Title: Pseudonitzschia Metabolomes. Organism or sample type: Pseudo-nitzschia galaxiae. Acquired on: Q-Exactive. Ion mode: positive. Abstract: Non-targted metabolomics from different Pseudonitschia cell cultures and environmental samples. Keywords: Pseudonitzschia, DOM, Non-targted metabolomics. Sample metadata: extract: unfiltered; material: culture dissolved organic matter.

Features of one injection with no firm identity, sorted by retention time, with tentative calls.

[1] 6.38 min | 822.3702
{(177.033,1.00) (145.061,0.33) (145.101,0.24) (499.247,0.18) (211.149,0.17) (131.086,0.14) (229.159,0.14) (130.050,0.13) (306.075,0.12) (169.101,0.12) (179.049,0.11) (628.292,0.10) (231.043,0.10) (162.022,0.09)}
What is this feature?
Small ions: 169.101 C13H13+, 145.101 C11H13+, 145.061 C5H9N2O3+, 131.086 C10H11+, 130.050 C5H8NO3+.

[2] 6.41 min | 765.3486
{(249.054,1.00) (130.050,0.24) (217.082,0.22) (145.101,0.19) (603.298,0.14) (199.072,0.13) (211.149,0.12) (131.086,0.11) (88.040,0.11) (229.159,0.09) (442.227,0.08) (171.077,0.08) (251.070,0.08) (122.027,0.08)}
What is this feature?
Neutral losses: C6H10O5 to 603.298. Small ions: 171.077 C7H11N2O3+, 145.101 C11H13+, 131.086 C10H11+, 130.050 C5H8NO3+, 88.040 C3H6NO2+.

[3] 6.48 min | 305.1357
{(305.136,1.00) [precursor] (245.115,0.22) [C13H18NaO3+ (loss of C2H4O2)] (287.164,0.07) (151.076,0.06) [C9H11O2+] (287.128,0.04) (247.095,0.04) [C12H16NaO4+ (loss of C3H6O)] (259.170,0.03) (161.096,0.03) [C11H13O+] (107.086,0.03) [C8H11+] (109.101,0.03) [C8H13+] (189.128,0.02) [C13H17O+] (135.081,0.02) [C9H11O+] (109.065,0.02) [C7H9O+] (245.155,0.02)}
Annotation?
Likely formula C15H22O5 ([M+Na]+, ion C15H22NaO5+). A better scan would help confirm this. Estimated probability 0.80.

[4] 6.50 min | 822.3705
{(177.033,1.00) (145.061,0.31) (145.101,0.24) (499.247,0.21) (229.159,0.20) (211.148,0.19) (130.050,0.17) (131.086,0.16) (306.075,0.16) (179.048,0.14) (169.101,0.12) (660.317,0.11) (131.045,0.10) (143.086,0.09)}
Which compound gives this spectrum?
Neutral losses: C6H10O5 to 660.317. Small ions: 169.101 C13H13+, 145.101 C11H13+, 145.061 C5H9N2O3+, 143.086 C11H11+, 131.086 C10H11+, 130.050 C5H8NO3+.

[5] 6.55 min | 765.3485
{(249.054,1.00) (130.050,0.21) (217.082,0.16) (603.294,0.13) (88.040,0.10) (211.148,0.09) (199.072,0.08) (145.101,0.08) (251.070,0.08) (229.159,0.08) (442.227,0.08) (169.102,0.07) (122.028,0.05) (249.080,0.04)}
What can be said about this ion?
Neutral losses: C6H10O5 to 603.294. Small ions: 169.102 C13H13+, 145.101 C11H13+, 130.050 C5H8NO3+, 88.040 C3H6NO2+.

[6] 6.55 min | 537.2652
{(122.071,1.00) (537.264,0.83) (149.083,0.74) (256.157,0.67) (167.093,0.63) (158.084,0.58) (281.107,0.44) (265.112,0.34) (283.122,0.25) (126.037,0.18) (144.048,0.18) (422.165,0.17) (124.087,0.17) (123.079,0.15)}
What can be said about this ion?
Small ions: 167.093 C7H11N4O+, 149.083 C7H9N4+, 124.087 C6H10N3+, 122.071 C6H8N3+.

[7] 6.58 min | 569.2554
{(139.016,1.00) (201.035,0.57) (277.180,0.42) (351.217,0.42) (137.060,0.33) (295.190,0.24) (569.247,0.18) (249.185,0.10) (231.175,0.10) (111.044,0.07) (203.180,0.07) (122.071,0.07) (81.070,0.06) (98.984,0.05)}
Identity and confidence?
Small ions: 122.071 C6H8N3+, 111.044 C6H7O2+, 81.070 C6H9+.

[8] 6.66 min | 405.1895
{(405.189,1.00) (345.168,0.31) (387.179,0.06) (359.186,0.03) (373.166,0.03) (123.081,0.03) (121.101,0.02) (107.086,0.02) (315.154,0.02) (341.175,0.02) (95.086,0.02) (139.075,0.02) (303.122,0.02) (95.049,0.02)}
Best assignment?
Ion formula probably C22H29O7+. A better scan would help confirm this.
